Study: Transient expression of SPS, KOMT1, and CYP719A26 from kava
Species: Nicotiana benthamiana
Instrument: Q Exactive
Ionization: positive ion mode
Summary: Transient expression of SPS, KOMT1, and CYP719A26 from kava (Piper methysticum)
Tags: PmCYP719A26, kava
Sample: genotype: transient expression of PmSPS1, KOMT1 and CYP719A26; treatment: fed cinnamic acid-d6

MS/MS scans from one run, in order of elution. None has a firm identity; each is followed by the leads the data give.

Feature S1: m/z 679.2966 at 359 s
490.1963 264 C27H28N3O6+
464.2214 113 C31H30NO3+
337.1176 999 C19H17N2O4+
325.1177 373 C18H17N2O4+
315.1333 306 C17H19N2O4+
299.1384 233 C17H19N2O3+
297.1227 178 C17H17N2O3+
204.0652 213 C11H10NO3+
166.0860 559 C9H12NO2+
138.0911 116 C8H12NO+
Interpretation: Tentatively Hv-NCC-1, COC(=O)C1C(=O)c2c([nH]c(Cc3[nH]c(C=O)c(C)c3CCO)c2C)C1c1[nH]c(CC2NC(=O)C(C(O)CO)=C2C)c(C)c1CCC(=O)O (C35H42N4O10, [M+H]+). Estimated probability 0.56.
Candidates for C35H42N4O10 [M+H]+, with the chance of each: Hv-NCC-1, COC(=O)C1C(=O)c2c([nH]c(Cc3[nH]c(C=O)c(C)c3CCO)c2C)C1c1[nH]c(CC2NC(=O)C(C(O)CO)=C2C)c(C)c1CCC(=O)O: 56%; something else: 44%

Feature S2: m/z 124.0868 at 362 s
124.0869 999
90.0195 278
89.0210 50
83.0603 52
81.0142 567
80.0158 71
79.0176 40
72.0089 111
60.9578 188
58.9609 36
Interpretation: Tentative composition C6H10N3+.

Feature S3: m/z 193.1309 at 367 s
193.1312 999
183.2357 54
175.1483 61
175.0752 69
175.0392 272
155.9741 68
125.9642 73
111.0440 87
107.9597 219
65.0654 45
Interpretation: Ion formula C9H18N2NaO+; adduct and structure open. Another ion of the same compound would help confirm this.

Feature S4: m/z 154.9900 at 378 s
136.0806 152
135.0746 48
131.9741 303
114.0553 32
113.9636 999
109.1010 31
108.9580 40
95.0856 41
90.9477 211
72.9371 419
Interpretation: Likely inorganic or metal-containing ion. Estimated probability 0.80.

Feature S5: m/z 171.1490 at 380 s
171.1489 854 C9H19N2O+ (precursor)
139.0386 16
130.0498 999
89.0708 642 C3H9N2O+ (loss of C6H10)
88.9524 78
84.0443 872 C4H6NO+ (loss of C5H13N)
83.0854 96 C6H11+ (loss of C3H8N2O)
74.0236 12
72.0443 385 C3H6NO+ (loss of C6H13N)
55.0544 28
Interpretation: Ion C9H19N2O+, likely [M+H]+ of C9H18N2O; structure open. Estimated probability 0.78.

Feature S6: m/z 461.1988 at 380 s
461.1987 233 C19H34NaO11+ (precursor)
417.2089 999 C18H34NaO9+ (loss of CO2)
375.1985 342 C16H32NaO8+ (loss of C3H2O3)
357.1868 41
255.1556 12
241.1404 41 C11H22NaO4+
213.1458 127 C10H22NaO3+
Interpretation: Tentative composition C19H34NaO11+. Estimated probability 0.67.

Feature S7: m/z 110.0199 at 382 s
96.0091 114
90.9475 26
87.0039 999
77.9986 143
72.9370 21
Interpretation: Probably not a sample metabolite as such: magnesium adduct ion, MgC2H4N3O+. This scan alone may not settle the call. Estimated probability 0.90.

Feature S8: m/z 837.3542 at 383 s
611.2482 292
488.1811 278 C27H26N3O6+
458.1707 999 C26H24N3O5+
446.1706 236 C25H24N3O5+
367.1279 340 C20H19N2O5+
325.1183 491 C18H17N2O4+
287.1390 202 C16H19N2O3+
269.1285 245 C16H17N2O2+
204.0652 556 C11H10NO3+
166.0860 467 C9H12NO2+
Interpretation: Tentative composition C42H53N4O14+. This scan alone may not settle the call. Estimated probability 0.72.

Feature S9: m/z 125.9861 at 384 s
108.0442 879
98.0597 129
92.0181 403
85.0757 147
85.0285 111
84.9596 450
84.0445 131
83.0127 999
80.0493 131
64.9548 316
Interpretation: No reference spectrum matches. No formula scored well.

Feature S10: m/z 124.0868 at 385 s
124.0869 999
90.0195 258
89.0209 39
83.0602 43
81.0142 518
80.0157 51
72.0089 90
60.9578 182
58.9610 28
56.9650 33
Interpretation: Tentative composition C6H10N3+.

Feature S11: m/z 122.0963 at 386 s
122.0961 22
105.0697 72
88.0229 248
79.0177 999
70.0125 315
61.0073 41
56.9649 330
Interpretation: Tentative composition C8H12N+. This spectrum alone may not be enough to confirm it. Some main peaks are unassigned, so the spectrum may be mixed.

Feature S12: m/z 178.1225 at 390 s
178.1223 128 C11H16NO+ (precursor)
122.0962 540 C8H12N+ (loss of C3H4O)
119.0490 17
105.0698 999 C8H9+ (loss of C3H7NO)
88.0215 41
74.0600 11
57.0337 25
Interpretation: [M+H]+ of C11H15NO, probably N-Phenethylpropionamide, CCC(=O)NCCc1ccccc1. Class: Benzene and substituted derivatives. Estimated probability 0.77.
Candidates for C11H15NO [M+H]+, with the chance of each: N-Phenethylpropionamide, CCC(=O)NCCc1ccccc1: 77%; something else: 23%

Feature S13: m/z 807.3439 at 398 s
490.1965 442 C27H28N3O6+
460.1859 263 C26H26N3O5+
450.2017 305 C25H28N3O5+
449.1937 386 C25H27N3O5+•
448.1856 330 C25H26N3O5+
337.1176 999 C19H17N2O4+
325.1179 396 C18H17N2O4+
285.1226 197 C16H17N2O3+
204.0652 839 C11H10NO3+
166.0861 541 C9H12NO2+
Interpretation: Tentatively C=CC1=C(C)C(Cc2[nH]c(C3c4[nH]c(Cc5[nH]c(C=O)c(C)c5CCOC5OC(CO)C(O)C(O)C5O)c(C)c4C(=O)C3C(=O)OC)c(CCC(=O)O)c2C)NC1=O or a related isomer (C41H50N4O13, [M+H]+). Estimated probability 0.55.
Candidates for C41H50N4O13 [M+H]+, with the chance of each: C=CC1=C(C)C(Cc2[nH]c(C3c4[nH]c(Cc5[nH]c(C=O)c(C)c5CCOC5OC(CO)C(O)C(O)C5O)c(C)c4C(=O)C3C(=O)OC)c(CCC(=O)O)c2C)NC1=O: 55%; something else: 45%

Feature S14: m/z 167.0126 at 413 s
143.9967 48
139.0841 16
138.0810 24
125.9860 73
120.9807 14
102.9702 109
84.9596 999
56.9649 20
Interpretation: Likely inorganic or metal-containing ion. Estimated probability 0.80.

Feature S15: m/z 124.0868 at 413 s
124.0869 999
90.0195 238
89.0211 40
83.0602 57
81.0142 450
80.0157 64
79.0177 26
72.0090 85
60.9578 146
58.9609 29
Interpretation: Tentative composition C6H10N3+.

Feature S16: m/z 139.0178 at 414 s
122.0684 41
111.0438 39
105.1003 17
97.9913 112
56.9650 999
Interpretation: Probably not a sample metabolite as such: calcium adduct ion, CaC4H7N2O+. This scan alone may not settle the call. Estimated probability 0.90.

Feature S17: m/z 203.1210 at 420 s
203.1207 15 C9H19N2OS+ (precursor)
130.0320 999 C5H8NOS+ (loss of C4H11N)
116.0527 793 C5H10NS+ (loss of C4H9NO)
88.0214 235 C3H6NS+
86.0058 78 C3H4NS+
59.9904 38
Interpretation: [M+H]+ of C9H18N2OS, probably N,N-diethylmorpholine-4-carbothioamide, CCN(CC)C(=S)N1CCOCC1. Estimated probability 0.72.
Candidates for C9H18N2OS [M+H]+, with the chance of each: N,N-diethylmorpholine-4-carbothioamide, CCN(CC)C(=S)N1CCOCC1: 72%; something else: 28%

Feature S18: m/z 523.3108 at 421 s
239.2366 881 C16H31O+
127.0388 535 C6H7O3+
123.1166 507 C9H15+
109.1010 842 C8H13+
97.1010 570 C7H13+
95.0855 999 C7H11+
85.0648 407 C5H9O+
83.0854 755 C6H11+
81.0698 733 C6H9+
69.0699 420 C5H9+
Interpretation: Ion C25H47O11+, likely [M+H]+ of C25H46O11; structure open. Estimated probability 0.74.

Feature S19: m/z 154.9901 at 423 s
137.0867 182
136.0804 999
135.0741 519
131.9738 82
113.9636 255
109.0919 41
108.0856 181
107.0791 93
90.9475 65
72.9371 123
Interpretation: Probably not a sample metabolite as such: iron adduct ion, FeC4H7N2O+. This scan alone may not settle the call. Estimated probability 0.94.

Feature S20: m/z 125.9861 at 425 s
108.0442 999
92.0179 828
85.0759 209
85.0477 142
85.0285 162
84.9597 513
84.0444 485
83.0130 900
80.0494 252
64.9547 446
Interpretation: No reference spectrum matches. No formula scored well.

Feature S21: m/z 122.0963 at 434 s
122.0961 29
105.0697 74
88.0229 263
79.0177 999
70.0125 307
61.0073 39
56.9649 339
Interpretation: Tentative composition C8H12N+. May be an in-source fragment. Some main peaks are unassigned, so the spectrum may be mixed.

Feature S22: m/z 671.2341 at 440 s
635.1553 14
385.1013 117
367.0914 359 C19H15N2O6+
349.0790 15
339.0971 999 C18H15N2O5+
317.1133 96 C16H17N2O5+
307.0714 50 C17H11N2O4+
299.1038 22
206.0453 25
188.0345 68 C10H6NO3+
Interpretation: Tentative composition C35H35N4O10+. Estimated probability 0.70.

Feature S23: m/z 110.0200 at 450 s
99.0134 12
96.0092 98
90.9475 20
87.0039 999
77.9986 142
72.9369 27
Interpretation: Probably not a sample metabolite as such: magnesium adduct ion, MgC2H4N3O+. This scan alone may not settle the call. Estimated probability 0.90.

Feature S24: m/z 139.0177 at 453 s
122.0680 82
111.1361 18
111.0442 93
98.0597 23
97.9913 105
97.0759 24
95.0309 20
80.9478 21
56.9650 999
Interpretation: Probably not a sample metabolite as such: calcium adduct ion, CaC4H7N2O+. This scan alone may not settle the call. Estimated probability 0.90.

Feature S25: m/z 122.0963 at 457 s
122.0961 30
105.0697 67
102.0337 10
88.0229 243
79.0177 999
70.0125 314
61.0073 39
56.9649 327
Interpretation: Tentative composition C8H12N+. This spectrum alone may not be enough to confirm it. Some main peaks are unassigned, so the spectrum may be mixed.

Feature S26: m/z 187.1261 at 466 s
187.1261 412 C9H19N2S+ (precursor)
142.0684 46 C7H12NS+ (loss of C2H7N)
105.0480 42 C3H9N2S+ (loss of C6H10)
100.0754 11
88.0214 999 C3H6NS+ (loss of C6H13N)
83.0854 204 C6H11+
59.9904 19
55.0544 17
Interpretation: [M+H]+ of C9H18N2S, probably 3-cyclohexyl-1,1-dimethylthiourea, CN(C)C(=S)NC1CCCCC1. Estimated probability 0.75.
Candidates for C9H18N2S [M+H]+, with the chance of each: 3-cyclohexyl-1,1-dimethylthiourea, CN(C)C(=S)NC1CCCCC1: 75%; something else: 25%

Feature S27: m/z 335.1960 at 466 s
180.1017 511 C10H14NO2+
163.0751 54 C10H11O2+
156.1021 18
131.0492 19
128.1069 264 C7H14NO+
121.0647 29
120.0807 999 C8H10N+
86.0963 250 C5H12N+
Interpretation: Tentatively COC(=O)C(Cc1ccccc1)NC(=O)C(CC(C)C)NC(C)=O or a related isomer (C18H26N2O4, [M+H]+). Estimated probability 0.63.
Candidates for C18H26N2O4 [M+H]+, with the chance of each: COC(=O)C(Cc1ccccc1)NC(=O)C(CC(C)C)NC(C)=O: 63%; something else: 37%

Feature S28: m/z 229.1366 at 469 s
229.1365 106 C11H21N2OS+ (precursor)
142.0683 35
130.0319 269 C5H8NOS+ (loss of C6H13N)
88.0755 999 C4H10NO+
86.0058 12
83.0854 99 C6H11+
70.0651 24
59.9904 12
Interpretation: [M+H]+ of C11H20N2OS, probably N-cyclohexylmorpholine-4-carbothioamide, S=C(NC1CCCCC1)N1CCOCC1. Estimated probability 0.74.
Candidates for C11H20N2OS [M+H]+, with the chance of each: N-cyclohexylmorpholine-4-carbothioamide, S=C(NC1CCCCC1)N1CCOCC1: 74%; something else: 26%

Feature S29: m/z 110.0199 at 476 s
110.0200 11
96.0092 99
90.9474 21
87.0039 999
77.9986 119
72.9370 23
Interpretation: Probably not a sample metabolite as such: magnesium adduct ion, MgC2H4N3O+. This scan alone may not settle the call. Estimated probability 0.90.

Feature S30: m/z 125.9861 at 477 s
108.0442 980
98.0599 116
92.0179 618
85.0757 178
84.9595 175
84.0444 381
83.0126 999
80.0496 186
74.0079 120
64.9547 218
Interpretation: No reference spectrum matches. No formula scored well.

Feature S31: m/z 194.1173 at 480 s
194.1173 999 C11H16NO2+ (precursor)
159.1045 11
158.7997 11
148.0749 11
135.0439 504 C8H7O2+ (loss of C3H9N)
120.0808 65 C8H10N+ (loss of C3H6O2)
111.9684 9
107.0490 12
105.0701 9
58.0653 151 C3H8N+
Interpretation: Tentatively (4-carboxyphenyl)methyl-trimethylazanium, C[N+](C)(C)Cc1ccc(C(=O)O)cc1 or a related isomer (C11H16NO2, [M]+). Estimated probability 0.52.
Candidates for C11H16NO2 [M]+, with the chance of each: (4-carboxyphenyl)methyl-trimethylazanium, C[N+](C)(C)Cc1ccc(C(=O)O)cc1: 35%; (3-carboxyphenyl)methyl-trimethylazanium, C[N+](C)(C)Cc1cccc(C(=O)O)c1: 6%; something else: 59%

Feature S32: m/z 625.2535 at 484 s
351.0857 836 C20H15O6+
325.1065 999 C19H17O5+
323.0901 79 C19H15O5+
307.0959 749 C19H15O4+
297.1116 82 C18H17O4+
293.0801 435 C18H13O4+
265.0851 200 C17H13O3+
201.0542 167 C12H9O3+
164.0706 74 C9H10NO2+
121.0647 259 C8H9O+
Interpretation: Tentatively Grossamide or its isomer, COc1cc(C2Oc3c(OC)cc(C=CC(=O)NCCc4ccc(O)cc4)cc3C2C(=O)NCCc2ccc(O)cc2)ccc1O (C36H36N2O8, [M+H]+). Estimated probability 0.53.
Candidates for C36H36N2O8 [M+H]+, with the chance of each: Grossamide or its isomer, COc1cc(C2Oc3c(OC)cc(C=CC(=O)NCCc4ccc(O)cc4)cc3C2C(=O)NCCc2ccc(O)cc2)ccc1O: 53%; COc1cc(C=C(C(=O)NCCc2ccc(O)cc2)C(=Cc2ccc(O)c(OC)c2)C(=O)NCCc2ccc(O)cc2)ccc1O: 3%; something else: 44%

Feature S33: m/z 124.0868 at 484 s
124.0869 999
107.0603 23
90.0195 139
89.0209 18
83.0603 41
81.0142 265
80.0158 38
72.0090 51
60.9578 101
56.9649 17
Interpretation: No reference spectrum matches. No formula scored well. Low-mass fragments fit 107.0603 C6H7N2+, 83.0603 C4H7N2+.

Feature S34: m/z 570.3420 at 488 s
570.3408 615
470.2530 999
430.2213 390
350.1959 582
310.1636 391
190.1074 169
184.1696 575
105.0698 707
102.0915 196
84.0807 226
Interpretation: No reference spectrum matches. Ranked ion formulas (unconfirmed): C33H48NO7+ (score 0.85, explains 91%). Assuming C33H48NO7+: main product ions: 470.2530 C27H36NO6+, 430.2213 C24H32NO6+, 350.1959 C19H28NO5+, 310.1636 C16H24NO5+, 190.1074 C8H16NO4+, 184.1696 C11H22NO+, 105.0698 C8H9+, 102.0915 C5H12NO+, 84.0807 C5H10N+.
